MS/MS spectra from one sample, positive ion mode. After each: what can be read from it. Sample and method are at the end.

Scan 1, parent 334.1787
84.0465:7 84.0802:5[C5H10N+] 86.0975:100[C5H12N+] 87.1008:4 102.0569:4 104.0524:5[C4H10NS+] 110.0710:4[C5H8N3+] 114.0917:4[C6H12NO+] 120.0810:11[C8H10N+] 129.1031:6[C6H13N2O+] 130.0643:8 132.0786:6 133.0317:9[C5H9O2S+] 136.0778:5 144.0808:5[C10H10N+] 146.0592:10[C9H8NO+] 147.1140:5[C6H15N2O2+] 150.0582:9[C5H12NO2S+] 157.1329:74[C8H17N2O+] 158.1362:8 159.0918:10[C10H11N2+] 173.1283:5[C8H17N2O2+] 175.1188:4 188.0712:24 189.0723:6 205.0977:5[C11H13N2O2+] 263.1399:3 270.1217:5
Ion C14H28N3O4S+, likely [M+H]+ of C14H27N3O4S; structure open. This scan alone may not settle the call. tR 3.6 min.

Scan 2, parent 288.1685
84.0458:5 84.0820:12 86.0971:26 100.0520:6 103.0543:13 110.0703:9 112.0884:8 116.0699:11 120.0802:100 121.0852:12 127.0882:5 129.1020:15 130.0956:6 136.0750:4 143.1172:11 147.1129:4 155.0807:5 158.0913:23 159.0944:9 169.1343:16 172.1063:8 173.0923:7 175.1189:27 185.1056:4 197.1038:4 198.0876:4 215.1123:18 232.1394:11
By mass alone: 173.0923 C7H13N2O3+, 169.1343 C9H17N2O+, 120.0802 C8H10N+, 103.0543 C8H7+, 86.0971 C5H12N+. tR 3.6 min.

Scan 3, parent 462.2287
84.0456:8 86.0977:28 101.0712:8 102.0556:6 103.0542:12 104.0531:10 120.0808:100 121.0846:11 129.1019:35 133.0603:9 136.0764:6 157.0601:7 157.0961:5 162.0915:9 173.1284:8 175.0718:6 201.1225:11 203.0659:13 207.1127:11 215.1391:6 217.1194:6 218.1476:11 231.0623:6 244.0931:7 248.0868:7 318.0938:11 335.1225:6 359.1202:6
By mass alone: 136.0764 C8H10NO+, 120.0808 C8H10N+, 103.0542 C8H7+, 102.0556 C4H8NO2+, 101.0712 C4H9N2O+. tR 3.7 min.

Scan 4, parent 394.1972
84.0448:4[C4H6NO+] 84.0817:4 86.0975:32[C5H12N+] 104.0536:3 116.0706:7[C5H10NO2+] 120.0806:100[C8H10N+] 121.0835:9 129.1015:7[C6H13N2O+] 136.0750:14[C8H10NO+] 143.1162:7 155.0785:4 159.0936:3 175.1180:4 187.1440:19[C9H19N2O2+] 188.0709:3 197.1248:3 215.1373:4 233.1639:17 281.1125:12[C13H17N2O5+] 282.1435:3
Likely Glu-Val-Phe, CC(C)C(NC(=O)C(N)CCC(=O)O)C(=O)NC(Cc1ccccc1)C(=O)O or a close isomer (C19H27N3O6, [M+H]+). This scan alone may not settle the call. tR 3.7 min.

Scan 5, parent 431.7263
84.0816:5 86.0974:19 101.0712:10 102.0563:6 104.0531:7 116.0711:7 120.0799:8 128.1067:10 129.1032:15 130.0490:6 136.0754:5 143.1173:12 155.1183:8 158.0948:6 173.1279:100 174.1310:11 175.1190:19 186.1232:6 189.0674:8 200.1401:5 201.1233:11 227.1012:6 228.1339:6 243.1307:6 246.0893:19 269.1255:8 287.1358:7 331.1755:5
By mass alone: 155.1183 C8H15N2O+, 129.1032 C6H13N2O+, 116.0711 C5H10NO2+, 101.0712 C4H9N2O+. tR 3.7 min.

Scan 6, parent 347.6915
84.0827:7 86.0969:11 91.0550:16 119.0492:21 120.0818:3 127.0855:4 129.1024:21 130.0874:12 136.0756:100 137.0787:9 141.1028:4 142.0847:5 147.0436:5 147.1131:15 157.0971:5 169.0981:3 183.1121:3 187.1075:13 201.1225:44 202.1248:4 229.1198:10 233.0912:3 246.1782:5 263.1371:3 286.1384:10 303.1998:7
By mass alone: 147.1131 C6H15N2O2+, 129.1024 C6H13N2O+, 91.0550 C7H7+, 86.0969 C5H12N+. tR 3.7 min.

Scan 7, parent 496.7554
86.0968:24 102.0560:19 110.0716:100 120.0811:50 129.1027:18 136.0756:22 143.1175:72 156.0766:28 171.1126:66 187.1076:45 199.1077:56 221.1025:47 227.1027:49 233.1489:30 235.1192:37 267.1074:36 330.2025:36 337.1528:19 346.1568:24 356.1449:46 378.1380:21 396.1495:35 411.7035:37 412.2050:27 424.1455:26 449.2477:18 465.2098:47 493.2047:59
By mass alone: 156.0766 C6H10N3O2+, 129.1027 C6H13N2O+, 120.0811 C8H10N+, 110.0716 C5H8N3+, 86.0968 C5H12N+. tR 3.7 min.

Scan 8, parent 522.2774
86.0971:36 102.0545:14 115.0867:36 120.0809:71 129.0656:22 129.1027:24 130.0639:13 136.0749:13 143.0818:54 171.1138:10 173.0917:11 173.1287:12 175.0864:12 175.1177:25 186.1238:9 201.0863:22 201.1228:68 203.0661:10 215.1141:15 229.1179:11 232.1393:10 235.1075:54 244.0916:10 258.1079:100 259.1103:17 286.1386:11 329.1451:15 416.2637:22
By mass alone: 173.1287 C8H17N2O2+, 173.0917 C7H13N2O3+, 143.0818 C6H11N2O2+, 129.1027 C6H13N2O+, 129.0656 C5H9N2O2+, 120.0809 C8H10N+, 115.0867 C5H11N2O+, 102.0545 C4H8NO2+, 86.0971 C5H12N+. tR 3.7 min.

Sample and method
Source: Kyphosus hawaiiensis
Instrument: maXis
Preparation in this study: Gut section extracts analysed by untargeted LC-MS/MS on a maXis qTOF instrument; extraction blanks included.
Treatment: Gracilaria diet
Setting: farmed
Material: pyloric caeca
Project: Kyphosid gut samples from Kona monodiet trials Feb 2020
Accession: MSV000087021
